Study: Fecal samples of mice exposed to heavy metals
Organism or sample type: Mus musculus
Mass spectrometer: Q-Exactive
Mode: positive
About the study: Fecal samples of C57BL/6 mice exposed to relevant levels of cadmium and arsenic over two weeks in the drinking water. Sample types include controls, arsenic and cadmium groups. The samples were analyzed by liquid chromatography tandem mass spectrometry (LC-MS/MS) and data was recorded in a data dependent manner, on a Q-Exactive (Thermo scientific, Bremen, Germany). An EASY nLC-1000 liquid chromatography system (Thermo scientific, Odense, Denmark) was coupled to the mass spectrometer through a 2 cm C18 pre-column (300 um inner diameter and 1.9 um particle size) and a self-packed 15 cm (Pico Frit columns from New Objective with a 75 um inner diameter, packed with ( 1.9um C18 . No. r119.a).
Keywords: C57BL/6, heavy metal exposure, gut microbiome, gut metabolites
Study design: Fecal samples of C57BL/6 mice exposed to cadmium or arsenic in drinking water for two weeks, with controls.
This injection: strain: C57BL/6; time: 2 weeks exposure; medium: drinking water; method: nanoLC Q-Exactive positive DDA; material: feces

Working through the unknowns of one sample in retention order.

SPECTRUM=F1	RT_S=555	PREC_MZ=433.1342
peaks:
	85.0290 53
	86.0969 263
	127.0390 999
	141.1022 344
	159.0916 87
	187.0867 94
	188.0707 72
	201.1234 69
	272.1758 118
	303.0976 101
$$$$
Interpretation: By mass alone: 159.0916 C10H11N2+, 86.0969 C5H12N+, 85.0290 C4H5O2+. Often a marker: 86.0969 (leucine or isoleucine immonium); isomers are possible. No formula scored well. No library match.

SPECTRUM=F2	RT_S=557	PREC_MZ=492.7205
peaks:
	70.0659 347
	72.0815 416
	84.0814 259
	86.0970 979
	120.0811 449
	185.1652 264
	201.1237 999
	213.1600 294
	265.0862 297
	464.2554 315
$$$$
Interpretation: By mass alone: 120.0811 C8H10N+, 86.0970 C5H12N+, 84.0814 C5H10N+, 72.0815 C4H10N+, 70.0659 C4H8N+. Often a marker: 120.0811 (phenylalanine immonium), 86.0970 (leucine or isoleucine immonium), 84.0814 (lysine or pipecolate immonium); isomers are possible. No formula scored well. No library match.

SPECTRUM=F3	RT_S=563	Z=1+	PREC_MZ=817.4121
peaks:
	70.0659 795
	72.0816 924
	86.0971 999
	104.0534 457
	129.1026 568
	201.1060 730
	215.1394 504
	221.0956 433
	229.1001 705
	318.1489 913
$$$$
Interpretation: Best ion formula, uncertain: C38H57N8O12+. Another ion of the same compound would help confirm this.

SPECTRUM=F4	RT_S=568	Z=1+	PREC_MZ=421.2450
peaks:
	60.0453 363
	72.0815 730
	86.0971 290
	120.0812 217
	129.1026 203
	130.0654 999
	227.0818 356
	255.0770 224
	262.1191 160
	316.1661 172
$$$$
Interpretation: By mass alone: 130.0654 C9H8N+, 120.0812 C8H10N+, 86.0971 C5H12N+, 72.0815 C4H10N+, 60.0453 C2H6NO+. Often a marker: 130.0654 (indole methylene), 120.0812 (phenylalanine immonium), 86.0971 (leucine or isoleucine immonium); isomers are possible. Ranked ion formulas (unconfirmed): C21H33N4O5+ (score 0.18, explains 95%). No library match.

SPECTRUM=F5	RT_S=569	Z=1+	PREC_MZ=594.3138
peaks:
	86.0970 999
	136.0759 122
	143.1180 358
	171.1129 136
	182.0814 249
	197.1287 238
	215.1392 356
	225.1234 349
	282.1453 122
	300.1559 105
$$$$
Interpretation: Fragment formulas: 143.1180 C7H15N2O+, 86.0970 C5H12N+. Best ion formula, uncertain: C28H44N5O9+.

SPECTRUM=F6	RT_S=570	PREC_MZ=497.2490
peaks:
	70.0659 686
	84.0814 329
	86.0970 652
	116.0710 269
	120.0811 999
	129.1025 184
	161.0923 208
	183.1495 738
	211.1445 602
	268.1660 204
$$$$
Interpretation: By mass alone: 120.0811 C8H10N+, 116.0710 C5H10NO2+, 86.0970 C5H12N+, 84.0814 C5H10N+, 70.0659 C4H8N+. Often a marker: 120.0811 (phenylalanine immonium), 86.0970 (leucine or isoleucine immonium), 84.0814 (lysine or pipecolate immonium); isomers are possible. No formula scored well. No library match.

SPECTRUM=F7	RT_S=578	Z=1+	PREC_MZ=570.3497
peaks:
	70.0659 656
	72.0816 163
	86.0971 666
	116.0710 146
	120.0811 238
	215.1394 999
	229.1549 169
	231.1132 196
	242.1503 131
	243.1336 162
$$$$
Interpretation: Assigned ions: 215.1394 C10H19N2O3+, 120.0811 C8H10N+, 86.0971 C5H12N+, 70.0659 C4H8N+. C27H48N5O8+; most likely C27H47N5O8 as [M+H]+. No structure assigned.

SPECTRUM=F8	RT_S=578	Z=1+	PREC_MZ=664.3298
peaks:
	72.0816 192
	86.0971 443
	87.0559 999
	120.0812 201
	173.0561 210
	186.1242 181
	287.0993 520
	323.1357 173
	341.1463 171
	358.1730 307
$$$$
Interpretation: By mass alone: 173.0561 C6H9N2O4+, 120.0812 C8H10N+, 87.0559 C3H7N2O+, 86.0971 C5H12N+, 72.0816 C4H10N+. Often a marker: 120.0812 (phenylalanine immonium), 86.0971 (leucine or isoleucine immonium); isomers are possible. No formula scored well. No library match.

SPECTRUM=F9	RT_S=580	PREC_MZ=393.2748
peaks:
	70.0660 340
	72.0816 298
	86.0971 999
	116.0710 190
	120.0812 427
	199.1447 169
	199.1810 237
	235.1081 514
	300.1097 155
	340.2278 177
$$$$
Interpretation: Best ion formula, uncertain: C22H37N2O4+. Another ion of the same compound would help confirm this.

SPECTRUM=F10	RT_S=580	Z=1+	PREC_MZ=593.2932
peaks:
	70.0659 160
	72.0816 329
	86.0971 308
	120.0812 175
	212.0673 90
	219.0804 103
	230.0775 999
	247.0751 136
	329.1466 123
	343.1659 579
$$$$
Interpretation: C25H42N6NaO9+; most likely C25H42N6O9 as [M+Na]+. No structure assigned. Another ion of the same compound would help confirm this.

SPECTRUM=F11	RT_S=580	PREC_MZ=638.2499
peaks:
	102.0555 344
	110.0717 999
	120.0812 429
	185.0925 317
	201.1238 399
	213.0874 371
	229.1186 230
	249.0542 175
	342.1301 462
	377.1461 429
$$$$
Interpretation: Main product ions: 201.1238 C9H17N2O3+, 120.0812 C8H10N+, 110.0717 C5H8N3+. Best ion formula, uncertain: C28H40N5O10S+.

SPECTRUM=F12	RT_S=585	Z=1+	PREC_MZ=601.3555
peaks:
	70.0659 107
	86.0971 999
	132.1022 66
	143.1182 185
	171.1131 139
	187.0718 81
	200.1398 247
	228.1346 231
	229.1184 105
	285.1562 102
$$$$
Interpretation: Fragment formulas: 228.1346 C10H18N3O3+, 200.1398 C9H18N3O2+, 86.0971 C5H12N+. C27H49N6O9+; most likely C27H48N6O9 as [M+H]+. No structure assigned.

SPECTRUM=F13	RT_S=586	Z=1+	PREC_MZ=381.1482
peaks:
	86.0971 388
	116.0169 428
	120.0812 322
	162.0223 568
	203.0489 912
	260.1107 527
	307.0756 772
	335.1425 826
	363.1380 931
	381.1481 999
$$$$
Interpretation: Neutral losses: H2O to 363.1380, CH2O2 to 335.1425. Fragments: 363.1380 C18H23N2O4S+, 335.1425 C17H23N2O3S+, 307.0756 C14H15N2O4S+, 260.1107 C15H18NOS+, 162.0223 C5H8NO3S+, 116.0169 C4H6NOS+. C18H25N2O5S+; most likely C18H24N2O5S as [M+H]+. No structure assigned.

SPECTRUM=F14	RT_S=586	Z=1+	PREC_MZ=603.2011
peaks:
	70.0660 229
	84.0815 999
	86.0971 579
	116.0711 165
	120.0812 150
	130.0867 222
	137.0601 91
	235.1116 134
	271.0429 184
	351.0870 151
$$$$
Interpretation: By mass alone: 120.0812 C8H10N+, 116.0711 C5H10NO2+, 86.0971 C5H12N+, 84.0815 C5H10N+, 70.0660 C4H8N+. Often a marker: 120.0812 (phenylalanine immonium), 86.0971 (leucine or isoleucine immonium), 84.0815 (lysine or pipecolate immonium); isomers are possible. Ranked ion formulas (unconfirmed): C32H31N2O10+ (score 0.09, explains 100%). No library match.

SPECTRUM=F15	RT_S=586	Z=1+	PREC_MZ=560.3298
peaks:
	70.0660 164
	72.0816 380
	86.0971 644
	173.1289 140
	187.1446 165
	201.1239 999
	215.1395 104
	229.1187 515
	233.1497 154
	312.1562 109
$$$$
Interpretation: By mass alone: 86.0971 C5H12N+, 72.0816 C4H10N+, 70.0660 C4H8N+. Often a marker: 86.0971 (leucine or isoleucine immonium), 70.0660 (proline immonium); isomers are possible. No formula scored well. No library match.

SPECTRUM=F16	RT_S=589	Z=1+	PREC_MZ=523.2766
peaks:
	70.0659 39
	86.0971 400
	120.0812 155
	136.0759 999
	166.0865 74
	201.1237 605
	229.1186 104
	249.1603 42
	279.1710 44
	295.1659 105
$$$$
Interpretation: Fragments: 295.1659 C15H23N2O4+, 229.1186 C10H17N2O4+, 201.1237 C9H17N2O3+, 136.0759 C8H10NO+, 120.0812 C8H10N+, 86.0971 C5H12N+. C25H39N4O8+; most likely C25H38N4O8 as [M+H]+. No structure assigned. Class: Polypeptides.

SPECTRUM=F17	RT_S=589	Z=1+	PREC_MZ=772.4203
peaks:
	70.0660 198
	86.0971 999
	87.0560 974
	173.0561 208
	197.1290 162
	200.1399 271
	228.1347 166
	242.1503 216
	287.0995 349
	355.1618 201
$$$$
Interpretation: By mass alone: 173.0561 C6H9N2O4+, 87.0560 C3H7N2O+, 86.0971 C5H12N+, 70.0660 C4H8N+. Often a marker: 86.0971 (leucine or isoleucine immonium), 70.0660 (proline immonium); isomers are possible. No formula scored well. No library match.

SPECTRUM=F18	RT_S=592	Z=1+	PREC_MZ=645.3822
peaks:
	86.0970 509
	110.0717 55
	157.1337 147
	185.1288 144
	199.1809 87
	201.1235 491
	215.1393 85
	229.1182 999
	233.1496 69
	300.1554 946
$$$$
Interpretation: Peaks explained: 201.1235 C9H17N2O3+, 185.1288 C9H17N2O2+, 157.1337 C8H17N2O+, 86.0970 C5H12N+. Best ion formula, uncertain: C29H53N6O10+.
Ranked candidates for C29H52N6O10 [M+H]+: 0.15 CC(C)CC(NC(=O)C(N)C(C)C)C(=O)NC(C(=O)NC(CC(C)C)C(=O)NC(CC(=O)O)C(=O)NC(CO)C(=O)O)C(C)C; 0.06 CCC(C)C(NC(=O)C(CC(C)C)NC(=O)C(NC(=O)C(C)N)C(C)O)C(=O)NC(CC(=O)O)C(=O)NC(CC(C)C)C(=O)O; 0.03 CCC(C)C(NC(=O)C(CC(=O)O)NC(=O)C(NC(=O)C(NC(=O)C(C)NC(=O)C(N)CC(C)C)C(C)CC)C(C)O)C(=O)O (in silico); 0.76 not listed

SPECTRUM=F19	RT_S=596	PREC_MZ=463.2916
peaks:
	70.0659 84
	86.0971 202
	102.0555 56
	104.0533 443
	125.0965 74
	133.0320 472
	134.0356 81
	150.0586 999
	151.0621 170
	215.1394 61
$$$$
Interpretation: Best ion formula, uncertain: C23H44NO6S+. The selected precursor is its M+1 isotope peak.

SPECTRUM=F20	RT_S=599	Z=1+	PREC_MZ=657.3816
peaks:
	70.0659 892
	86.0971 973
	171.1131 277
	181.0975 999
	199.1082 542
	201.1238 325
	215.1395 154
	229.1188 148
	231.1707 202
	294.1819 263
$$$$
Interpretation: By mass alone: 86.0971 C5H12N+, 70.0659 C4H8N+. Often a marker: 86.0971 (leucine or isoleucine immonium), 70.0659 (proline immonium); isomers are possible. Ranked ion formulas (unconfirmed): C29H57N2O14+ (score 0.21, explains 95%). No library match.

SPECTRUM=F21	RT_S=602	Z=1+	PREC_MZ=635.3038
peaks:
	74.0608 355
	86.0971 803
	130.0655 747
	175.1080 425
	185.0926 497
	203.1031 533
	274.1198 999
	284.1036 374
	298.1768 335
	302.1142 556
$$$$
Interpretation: Peaks explained: 302.1142 C15H16N3O4+, 274.1198 C14H16N3O3+, 130.0655 C9H8N+, 86.0971 C5H12N+. Best ion formula, uncertain: C29H43N6O10+.
Ranked candidates for C29H42N6O10 [M+H]+: 0.05 CCC(C)C(NC(=O)C(CCO)NC(=O)C(NC(=O)C(CC(=O)O)NC(=O)C(N)Cc1c[nH]c2ccccc12)C(C)O)C(=O)O (in silico); 0.05 CC(C)CC(NC(=O)C(N)Cc1c[nH]c2ccccc12)C(=O)NC(CCC(=O)O)C(=O)NC(CO)C(=O)NC(C(=O)O)C(C)O; 0.03 CC(C)CC(NC(=O)C(NC(=O)C(CC(=O)O)NC(=O)C(N)Cc1c[nH]c2ccccc12)C(C)O)C(=O)NC(C(=O)O)C(C)O (in silico); 0.87 not listed

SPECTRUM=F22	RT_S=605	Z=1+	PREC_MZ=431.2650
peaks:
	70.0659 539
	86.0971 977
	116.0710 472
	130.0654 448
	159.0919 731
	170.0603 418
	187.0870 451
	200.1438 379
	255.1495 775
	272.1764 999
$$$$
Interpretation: Assigned ions: 272.1764 C16H22N3O+, 255.1495 C16H19N2O+, 159.0919 C10H11N2+, 86.0971 C5H12N+. Tentatively CCC(C)C(NC(=O)C(N)Cc1c[nH]c2ccccc12)C(=O)NC(CC(C)C)C(=O)O or a related isomer (C23H34N4O4, [M+H]+).
Ranked candidates for C23H34N4O4 [M+H]+: 0.12 CCC(C)C(NC(=O)C(N)Cc1c[nH]c2ccccc12)C(=O)NC(CC(C)C)C(=O)O; 0.11 CCC(C)C(NC(=O)C(CC(C)C)NC(=O)C(N)Cc1c[nH]c2ccccc12)C(=O)O; 0.09 CCC(C)C(NC(=O)C(NC(=O)C(N)Cc1c[nH]c2ccccc12)C(C)CC)C(=O)O; 0.09 CC(C)CC(NC(=O)C(CC(C)C)NC(=O)C(N)Cc1c[nH]c2ccccc12)C(=O)O; 0.59 not listed

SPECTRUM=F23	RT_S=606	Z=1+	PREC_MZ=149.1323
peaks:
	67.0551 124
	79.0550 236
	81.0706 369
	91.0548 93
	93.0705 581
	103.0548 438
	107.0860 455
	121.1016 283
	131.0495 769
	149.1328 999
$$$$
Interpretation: Neutral losses: C2H4 to 121.1016, C3H6 to 107.0860, C4H8 to 93.0705, C5H8 to 81.0706. Fragment formulas: 121.1016 C9H13+, 107.0860 C8H11+, 93.0705 C7H9+, 81.0706 C6H9+. Ion formula C11H17+; adduct and structure open.

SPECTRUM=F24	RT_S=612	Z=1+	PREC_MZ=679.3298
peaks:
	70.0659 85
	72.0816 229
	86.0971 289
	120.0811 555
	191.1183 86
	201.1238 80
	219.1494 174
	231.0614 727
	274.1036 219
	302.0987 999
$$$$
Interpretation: By mass alone: 120.0811 C8H10N+, 86.0971 C5H12N+, 72.0816 C4H10N+, 70.0659 C4H8N+. Often a marker: 120.0811 (phenylalanine immonium), 86.0971 (leucine or isoleucine immonium); isomers are possible. No formula scored well. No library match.

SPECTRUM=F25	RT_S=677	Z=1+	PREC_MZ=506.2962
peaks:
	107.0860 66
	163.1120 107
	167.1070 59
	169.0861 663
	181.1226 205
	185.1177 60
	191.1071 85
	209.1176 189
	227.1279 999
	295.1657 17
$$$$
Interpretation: Fragments: 227.1279 C12H19O4+, 209.1176 C12H17O3+, 181.1226 C11H17O2+, 169.0861 C9H13O3+. Best ion formula, uncertain: C24H44NO10+.

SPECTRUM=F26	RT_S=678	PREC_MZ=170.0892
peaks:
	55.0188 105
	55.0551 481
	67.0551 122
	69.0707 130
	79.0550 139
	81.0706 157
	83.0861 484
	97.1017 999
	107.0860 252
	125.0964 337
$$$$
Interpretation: Best ion formula, uncertain: C9H13O3+. The selected precursor is its M+1 isotope peak.

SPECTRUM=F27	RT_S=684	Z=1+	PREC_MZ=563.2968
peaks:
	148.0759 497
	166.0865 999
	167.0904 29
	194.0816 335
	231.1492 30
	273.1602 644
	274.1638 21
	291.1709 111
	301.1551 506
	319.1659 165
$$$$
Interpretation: Ranked ion formulas (unconfirmed): C29H43N2O9+ (score 0.34, explains 91%). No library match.

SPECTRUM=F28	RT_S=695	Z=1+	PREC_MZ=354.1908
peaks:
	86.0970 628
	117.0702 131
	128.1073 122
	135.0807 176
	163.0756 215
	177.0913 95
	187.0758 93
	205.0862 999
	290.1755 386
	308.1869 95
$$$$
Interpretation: Neutral losses: CH2O2 + H2O to 290.1755. Fragment formulas: 290.1755 C17H24NO3+, 205.0862 C12H13O3+, 163.0756 C10H11O2+, 86.0970 C5H12N+. Tentatively CCC(C)C(NC(=O)CC1CCC(=O)C1CC=CCC(=O)O)C(=O)O or a related isomer (C18H27NO6, [M+H]+). Class: Carboxylic acids and derivatives.
Ranked candidates for C18H27NO6 [M+H]+: 0.28 CCC(C)C(NC(=O)CC1CCC(=O)C1CC=CCC(=O)O)C(=O)O; 0.72 not listed

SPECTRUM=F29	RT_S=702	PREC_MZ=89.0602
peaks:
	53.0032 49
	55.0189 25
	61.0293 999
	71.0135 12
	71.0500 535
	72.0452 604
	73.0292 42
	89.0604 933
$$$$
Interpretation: Neutral losses: H2O to 71.0500, C2H4 to 61.0293. Peaks explained: 73.0292 C3H5O2+, 71.0500 C4H7O+, 61.0293 C2H5O2+. C4H9O2+; most likely C4H8O2 as [M+H]+. No structure assigned.
Ranked candidates for C4H8O2 [M+H]+: 0.23 Ethyl acetate, CCOC(C)=O; 0.06 4-Hydroxy-2-butanone, CC(=O)CCO; 0.04 Acetoin, CC(=O)C(C)O; 0.67 not listed

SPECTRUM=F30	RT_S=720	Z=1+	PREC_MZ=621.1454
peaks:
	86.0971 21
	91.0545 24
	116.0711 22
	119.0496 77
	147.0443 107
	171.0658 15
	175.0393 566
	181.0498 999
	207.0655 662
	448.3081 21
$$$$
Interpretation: Best ion formula, uncertain: C28H29O16+. Another ion of the same compound would help confirm this.

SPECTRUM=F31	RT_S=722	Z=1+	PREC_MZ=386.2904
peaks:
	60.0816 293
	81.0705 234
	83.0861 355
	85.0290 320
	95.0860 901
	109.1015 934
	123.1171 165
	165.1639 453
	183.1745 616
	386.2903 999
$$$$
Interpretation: Main product ions: 183.1745 C12H23O+, 165.1639 C12H21+, 109.1015 C8H13+, 95.0860 C7H11+. C21H40NO5+; most likely C21H39NO5 as [M+H]+. No structure assigned.

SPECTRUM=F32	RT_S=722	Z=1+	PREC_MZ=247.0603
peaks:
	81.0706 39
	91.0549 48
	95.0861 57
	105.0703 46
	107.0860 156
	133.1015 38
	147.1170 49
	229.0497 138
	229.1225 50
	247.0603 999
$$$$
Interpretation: Neutral losses: H2O to 229.0497. Fragment formulas: 229.0497 C13H9O4+, 91.0549 C7H7+. Best ion formula, uncertain: C13H11O5+.

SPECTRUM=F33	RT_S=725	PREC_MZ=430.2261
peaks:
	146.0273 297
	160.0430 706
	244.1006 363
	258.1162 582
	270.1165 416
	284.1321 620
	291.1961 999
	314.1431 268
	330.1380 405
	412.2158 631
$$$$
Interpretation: Neutral losses: H2O to 412.2158. Main product ions: 412.2158 C21H34NO5S+, 291.1961 C18H27O3+, 160.0430 C6H10NO2S+. C21H36NO6S+; most likely C21H35NO6S as [M+H]+. No structure assigned.

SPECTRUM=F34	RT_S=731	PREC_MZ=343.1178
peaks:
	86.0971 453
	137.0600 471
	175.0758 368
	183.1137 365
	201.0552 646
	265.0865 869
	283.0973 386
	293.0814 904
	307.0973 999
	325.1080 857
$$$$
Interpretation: Neutral losses: H2O to 325.1080, 2 H2O to 307.0973, C2H4O2 to 283.0973. By mass alone: 86.0971 C5H12N+. Often a marker: 86.0971 (leucine or isoleucine immonium); isomers are possible. No formula scored well. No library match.
